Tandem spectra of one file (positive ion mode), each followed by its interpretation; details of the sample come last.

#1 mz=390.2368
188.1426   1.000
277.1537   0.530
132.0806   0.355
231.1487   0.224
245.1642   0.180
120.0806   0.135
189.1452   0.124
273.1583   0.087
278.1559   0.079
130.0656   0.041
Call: Tentative composition C21H32N3O4+. tR 393 s.
Fragment ions: 120.0806 C8H10N+; 130.0656 C9H8N+; 132.0806 C9H10N+; 188.1426 C13H18N+; 231.1487 C14H19N2O+; 245.1642 C15H21N2O+; 273.1583 C16H21N2O2+; 277.1537 C15H21N2O3+

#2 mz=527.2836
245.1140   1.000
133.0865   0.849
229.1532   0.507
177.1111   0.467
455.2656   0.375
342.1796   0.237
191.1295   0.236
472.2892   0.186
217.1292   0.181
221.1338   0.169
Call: Small ions: 133.0865 C6H13O3+. Often a marker: 133.0865 (polyethylene glycol unit); isomers are possible. No confident formula. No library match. tR 395 s.

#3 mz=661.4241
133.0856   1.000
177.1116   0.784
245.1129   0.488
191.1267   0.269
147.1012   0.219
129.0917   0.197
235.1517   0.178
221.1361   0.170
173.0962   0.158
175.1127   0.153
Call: Small ions: 129.0917 C7H13O2+. No confident formula. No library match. tR 403 s.

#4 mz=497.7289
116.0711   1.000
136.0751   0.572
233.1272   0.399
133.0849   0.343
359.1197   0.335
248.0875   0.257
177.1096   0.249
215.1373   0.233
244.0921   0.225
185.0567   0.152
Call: Small ions: 116.0711 C5H10NO2+. No confident formula. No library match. tR 404 s.

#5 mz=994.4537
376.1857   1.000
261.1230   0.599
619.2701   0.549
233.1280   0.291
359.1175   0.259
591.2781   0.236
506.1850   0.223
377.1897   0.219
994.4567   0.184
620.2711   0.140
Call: Tentative composition C47H64N9O15+. tR 408 s.
Fragment ions: 233.1280 C13H17N2O2+; 261.1230 C14H17N2O3+; 994.4567 C47H64N9O15+ (precursor)

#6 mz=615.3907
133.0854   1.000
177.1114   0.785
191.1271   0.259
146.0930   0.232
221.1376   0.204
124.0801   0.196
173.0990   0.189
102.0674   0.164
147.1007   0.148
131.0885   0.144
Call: Tentative composition C29H59O13+. tR 408 s.
Fragment ions: 133.0854 C6H13O3+; 147.1007 C7H15O3+; 177.1114 C8H17O4+; 191.1271 C9H19O4+; 221.1376 C10H21O5+

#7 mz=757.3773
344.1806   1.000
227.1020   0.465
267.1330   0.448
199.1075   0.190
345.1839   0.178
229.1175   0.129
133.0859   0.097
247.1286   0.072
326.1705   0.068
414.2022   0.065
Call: Tentative composition C37H53N6O11+. tR 409 s.
Fragment ions: 199.1075 C9H15N2O3+; 326.1705 C15H24N3O5+; 344.1806 C15H26N3O6+; 414.2022 C22H28N3O5+

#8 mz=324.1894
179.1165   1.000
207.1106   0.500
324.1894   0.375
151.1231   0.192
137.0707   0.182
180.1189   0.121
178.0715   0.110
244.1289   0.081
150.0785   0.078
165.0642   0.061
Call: C16H26N3O4+; most likely C16H25N3O4 as [M+H]+. No structure assigned. This scan alone may not settle the call. tR 414 s.
Fragment ions: 137.0707 C7H9N2O+; 151.1231 C9H15N2+; 179.1165 C10H15N2O+; 244.1289 C10H18N3O4+; 324.1894 C16H26N3O4+ (precursor)

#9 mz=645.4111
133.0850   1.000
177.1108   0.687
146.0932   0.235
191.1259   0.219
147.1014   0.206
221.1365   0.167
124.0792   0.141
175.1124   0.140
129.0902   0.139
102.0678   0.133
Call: Small ions: 147.1014 C7H15O3+. No confident formula. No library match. tR 414 s.

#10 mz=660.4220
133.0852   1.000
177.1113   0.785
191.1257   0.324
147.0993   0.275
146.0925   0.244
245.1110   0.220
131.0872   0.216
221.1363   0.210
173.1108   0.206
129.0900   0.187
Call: No confident formula. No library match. tR 415 s.

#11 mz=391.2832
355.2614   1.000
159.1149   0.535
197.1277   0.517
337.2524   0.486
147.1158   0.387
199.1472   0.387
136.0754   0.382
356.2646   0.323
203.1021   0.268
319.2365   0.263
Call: Losses from the precursor: 2 H2O to 355.2614, 3 H2O to 337.2524. Small ions: 147.1158 C11H15+. No confident formula. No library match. tR 419 s.

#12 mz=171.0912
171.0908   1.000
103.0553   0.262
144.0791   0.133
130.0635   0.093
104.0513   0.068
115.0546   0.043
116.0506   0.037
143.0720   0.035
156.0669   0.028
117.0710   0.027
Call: The ion is C11H11N2+. This scan alone may not settle the call. tR 424 s.

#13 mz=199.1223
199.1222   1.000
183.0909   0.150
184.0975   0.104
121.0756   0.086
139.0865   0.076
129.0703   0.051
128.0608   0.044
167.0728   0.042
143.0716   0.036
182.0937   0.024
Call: C13H15N2+; most likely C13H14N2 as [M+H]+. No structure assigned. This scan alone may not settle the call. tR 427 s.
Fragment ions: 121.0756 C7H9N2+; 128.0608 C10H8+•; 129.0703 C10H9+; 143.0716 C10H9N+•; 167.0728 C12H9N+•; 183.0909 C12H11N2+; 199.1222 C13H15N2+ (precursor)

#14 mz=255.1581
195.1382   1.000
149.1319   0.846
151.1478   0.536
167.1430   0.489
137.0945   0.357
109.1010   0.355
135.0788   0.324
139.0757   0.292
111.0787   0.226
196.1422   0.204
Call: C14H23O4+; most likely C14H22O4 as [M+H]+. No structure assigned. tR 428 s.
Fragment ions: 109.1010 C8H13+; 139.0757 C8H11O2+; 149.1319 C11H17+; 151.1478 C11H19+; 167.1430 C11H19O+; 195.1382 C12H19O2+

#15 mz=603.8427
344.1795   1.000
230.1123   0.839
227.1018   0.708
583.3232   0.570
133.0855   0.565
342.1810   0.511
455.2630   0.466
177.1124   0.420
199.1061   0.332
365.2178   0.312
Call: No confident formula. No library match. tR 429 s.

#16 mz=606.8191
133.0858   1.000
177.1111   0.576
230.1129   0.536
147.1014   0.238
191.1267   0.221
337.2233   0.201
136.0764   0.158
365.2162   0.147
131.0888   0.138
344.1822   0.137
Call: Small ions: 147.1014 C7H15O3+, 133.0858 C6H13O3+. Often a marker: 133.0858 (polyethylene glycol unit); isomers are possible. No confident formula. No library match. tR 431 s.

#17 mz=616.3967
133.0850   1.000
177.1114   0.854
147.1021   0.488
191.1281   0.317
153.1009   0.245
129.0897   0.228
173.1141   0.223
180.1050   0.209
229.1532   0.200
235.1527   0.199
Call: Small ions: 147.1021 C7H15O3+. No confident formula. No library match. tR 434 s.

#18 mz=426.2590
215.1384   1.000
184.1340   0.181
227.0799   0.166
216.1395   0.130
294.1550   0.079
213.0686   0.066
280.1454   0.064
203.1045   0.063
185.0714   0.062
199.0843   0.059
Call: Tentative composition C21H36N3O6+. This scan alone may not settle the call. tR 435 s.
Fragment ions: 185.0714 C11H9N2O+; 213.0686 C17H9+; 215.1384 C10H19N2O3+; 227.0799 C13H11N2O2+

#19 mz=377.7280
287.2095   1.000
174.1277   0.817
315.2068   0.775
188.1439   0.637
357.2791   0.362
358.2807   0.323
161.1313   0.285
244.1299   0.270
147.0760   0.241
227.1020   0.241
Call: Small ions: 174.1277 C12H16N+, 161.1313 C12H17+, 147.0760 C5H11N2O3+. No confident formula. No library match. tR 440 s.

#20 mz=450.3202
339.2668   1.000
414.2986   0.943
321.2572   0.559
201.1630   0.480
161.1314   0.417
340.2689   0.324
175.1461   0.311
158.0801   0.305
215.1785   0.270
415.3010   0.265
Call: [M+H]+ of C26H43NO5; best candidate, uncertain: Glycoursodeoxycholic acid, CC(CCC(=O)NCC(=O)O)C1CCC2C3C(O)CC4CC(O)CCC4(C)C3CCC12C. Class: Steroids and steroid derivatives. tR 443 s.
Chance of each structure for C26H43NO5 [M+H]+: 0.53 Glycoursodeoxycholic acid, CC(CCC(=O)NCC(=O)O)C1CCC2C3C(O)CC4CC(O)CCC4(C)C3CCC12C; 0.03 glycodeoxycholic acid, CC(CCC(=O)NCC(=O)O)C1CCC2C3CCC4CC(O)CCC4(C)C3CC(O)C12C; 0.44 other
Fragment ions: 158.0801 C7H12NO3+; 161.1314 C12H17+; 201.1630 C15H21+; 215.1785 C16H23+; 321.2572 C24H33+; 339.2668 C24H35O+; 414.2986 C26H40NO3+

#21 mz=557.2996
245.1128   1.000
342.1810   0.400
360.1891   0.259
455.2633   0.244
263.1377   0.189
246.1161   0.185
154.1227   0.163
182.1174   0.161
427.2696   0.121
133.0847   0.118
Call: C29H41N4O7+; most likely C29H40N4O7 as [M+H]+. No structure assigned. This scan alone may not settle the call. tR 444 s.
Fragment ions: 154.1227 C9H16NO+; 182.1174 C10H16NO2+; 245.1128 C10H17N2O5+; 263.1377 C14H19N2O3+; 342.1810 C19H24N3O3+; 360.1891 C19H26N3O4+; 455.2633 C25H35N4O4+

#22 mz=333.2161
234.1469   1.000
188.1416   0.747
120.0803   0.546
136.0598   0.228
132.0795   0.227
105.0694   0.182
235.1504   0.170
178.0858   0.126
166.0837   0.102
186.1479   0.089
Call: C19H29N2O3+; most likely C19H28N2O3 as [M+H]+. No structure assigned. This scan alone may not settle the call. tR 457 s.
Chance of each structure for C19H28N2O3 [M+H]+: 0.11 CC(C)CC(NC(Cc1ccccc1)C(=O)O)C(=O)N1CCCC1 (in silico); 0.89 other
Fragment ions: 105.0694 C8H9+; 120.0803 C8H10N+; 132.0795 C9H10N+; 178.0858 C10H12NO2+; 186.1479 C10H20NO2+; 188.1416 C13H18N+; 234.1469 C14H20NO2+

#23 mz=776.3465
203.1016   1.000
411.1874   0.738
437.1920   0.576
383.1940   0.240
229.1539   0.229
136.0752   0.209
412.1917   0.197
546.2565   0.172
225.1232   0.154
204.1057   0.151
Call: C35H50N7O13+; most likely C35H49N7O13 as [M+H]+. No structure assigned. tR 457 s.
Fragment ions: 136.0752 C8H10NO+; 203.1016 C8H15N2O4+; 225.1232 C11H17N2O3+; 229.1539 C11H21N2O3+

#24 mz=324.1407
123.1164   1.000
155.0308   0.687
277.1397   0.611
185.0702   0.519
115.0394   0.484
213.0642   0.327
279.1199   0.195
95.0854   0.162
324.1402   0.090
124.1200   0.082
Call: C14H23NNaO6+; most likely C14H23NO6 as [M+Na]+. No structure assigned. tR 458 s.
Fragment ions: 95.0854 C7H11+; 115.0394 C5H7O3+; 123.1164 C9H15+; 155.0308 C5H8NaO4+; 279.1199 C13H20NaO5+; 324.1402 C14H23NNaO6+ (precursor)

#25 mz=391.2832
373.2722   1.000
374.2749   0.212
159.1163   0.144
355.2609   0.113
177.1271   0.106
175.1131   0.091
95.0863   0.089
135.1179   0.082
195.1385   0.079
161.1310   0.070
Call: Tentatively CC(CCC(=O)O)C1CCC2C3CC(=O)C4CC(O)CCC4(C)C3CCC12C or a related isomer (C24H38O4, [M+H]+). Class: Steroids and steroid derivatives. tR 461 s.
Chance of each structure for C24H38O4 [M+H]+: 0.27 CC(CCC(=O)O)C1CCC2C3CC(=O)C4CC(O)CCC4(C)C3CCC12C; 0.06 3a,7k-chenodeoxy-cholic-acid, CC(CCC(=O)O)C1CCC2C3C(=O)CC4CC(O)CCC4(C)C3CCC12C; 0.04 3beta-Hydroxy-11-oxo-5beta-cholan-24-oic Acid, CC(CCC(=O)O)C1CCC2C3CCC4CC(O)CCC4(C)C3C(=O)CC12C; 0.63 other
Fragment ions: 159.1163 C12H15+; 161.1310 C12H17+; 177.1271 C12H17O+; 195.1385 C12H19O2+; 355.2609 C24H35O2+; 373.2722 C24H37O3+

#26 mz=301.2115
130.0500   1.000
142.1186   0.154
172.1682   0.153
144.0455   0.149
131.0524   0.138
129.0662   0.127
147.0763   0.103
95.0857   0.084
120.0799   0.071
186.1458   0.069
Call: C15H29N2O4+; most likely C15H28N2O4 as [M+H]+. No structure assigned. This scan alone may not settle the call. tR 461 s.
Chance of each structure for C15H28N2O4 [M+H]+: 0.39 Gln-C10:0, CCCCCCCCCC(=O)NC(CCC(N)=O)C(=O)O; 0.61 other
Fragment ions: 95.0857 C7H11+; 120.0799 C8H10N+; 129.0662 C5H9N2O2+; 130.0500 C5H8NO3+; 147.0763 C5H11N2O3+; 172.1682 C10H22NO+

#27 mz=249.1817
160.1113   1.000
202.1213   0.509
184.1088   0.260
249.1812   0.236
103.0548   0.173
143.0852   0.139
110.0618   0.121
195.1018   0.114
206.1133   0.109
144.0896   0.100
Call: No confident formula. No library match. tR 467 s.

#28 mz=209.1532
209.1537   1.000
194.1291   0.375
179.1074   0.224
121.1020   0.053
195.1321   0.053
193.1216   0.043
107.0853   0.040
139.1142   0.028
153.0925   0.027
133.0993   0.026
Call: C13H21O2+; most likely C13H20O2 as [M+H]+. No structure assigned. This scan alone may not settle the call. tR 477 s.
Fragment ions: 107.0853 C8H11+; 193.1216 C12H17O2+; 194.1291 C12H18O2+•; 209.1537 C13H21O2+ (precursor)

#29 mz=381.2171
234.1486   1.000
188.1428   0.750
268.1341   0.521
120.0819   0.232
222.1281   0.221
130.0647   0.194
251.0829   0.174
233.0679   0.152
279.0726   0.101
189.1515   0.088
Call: C23H29N2O3+; most likely C23H28N2O3 as [M+H]+. No structure assigned. tR 480 s.
Fragment ions: 130.0647 C9H8N+; 188.1428 C13H18N+; 222.1281 C16H16N+; 234.1486 C14H20NO2+; 268.1341 C17H18NO2+

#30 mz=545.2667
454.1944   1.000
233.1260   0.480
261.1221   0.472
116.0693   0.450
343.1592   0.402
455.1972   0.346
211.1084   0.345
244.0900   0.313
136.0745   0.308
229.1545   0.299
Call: Small ions: 116.0693 C5H10NO2+. No confident formula. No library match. tR 481 s.

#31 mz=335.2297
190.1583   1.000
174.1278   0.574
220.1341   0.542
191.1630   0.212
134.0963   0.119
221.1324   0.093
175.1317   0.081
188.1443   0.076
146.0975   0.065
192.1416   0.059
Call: Small ions: 134.0963 C9H12N+. No confident formula. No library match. tR 483 s.

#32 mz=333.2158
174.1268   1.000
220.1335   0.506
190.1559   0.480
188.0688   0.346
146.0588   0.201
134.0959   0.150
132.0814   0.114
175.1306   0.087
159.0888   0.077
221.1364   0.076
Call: Small ions: 174.1268 C12H16N+, 134.0959 C9H12N+. Tentative formulas, best first: C19H29N2O3+, score 0.39. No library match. tR 485 s.

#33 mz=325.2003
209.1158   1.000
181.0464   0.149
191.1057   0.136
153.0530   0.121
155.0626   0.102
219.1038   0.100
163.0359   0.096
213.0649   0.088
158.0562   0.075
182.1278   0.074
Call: C18H29O5+; most likely C18H28O5 as [M+H]+. No structure assigned. This scan alone may not settle the call. tR 485 s.
Fragment ions: 191.1057 C12H15O2+; 209.1158 C12H17O3+

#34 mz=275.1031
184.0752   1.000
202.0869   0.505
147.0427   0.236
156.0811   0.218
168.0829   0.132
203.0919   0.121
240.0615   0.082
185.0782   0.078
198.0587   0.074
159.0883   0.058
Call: Small ions: 156.0811 C11H10N+. Tentative formulas, best first: C14H15N2O4+, score 0.15. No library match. tR 488 s.

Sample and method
Mass spectrometer: maXis
Run type: medium control
Method: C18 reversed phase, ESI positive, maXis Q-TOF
Medium: BHI liquid medium
Title: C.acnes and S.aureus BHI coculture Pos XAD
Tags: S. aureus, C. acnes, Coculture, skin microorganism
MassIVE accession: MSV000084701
